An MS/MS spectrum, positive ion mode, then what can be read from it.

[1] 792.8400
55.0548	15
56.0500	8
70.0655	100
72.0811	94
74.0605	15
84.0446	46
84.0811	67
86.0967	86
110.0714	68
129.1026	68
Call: Small ions: 129.1026 C6H13N2O+, 110.0714 C5H8N3+, 86.0967 C5H12N+, 84.0811 C5H10N+, 84.0446 C4H6NO+, 74.0605 C3H8NO+, 72.0811 C4H10N+, 70.0655 C4H8N+, 56.0500 C3H6N+, 55.0548 C4H7+. RT = 3.6 min

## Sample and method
Organism: Mus musculus
Mass spectrometer: Q Exactive
Method: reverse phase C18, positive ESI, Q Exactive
Material: liver
Extract: methanol-water (1:1)
Project: ABX 3D Mouse Plates 1-16
MassIVE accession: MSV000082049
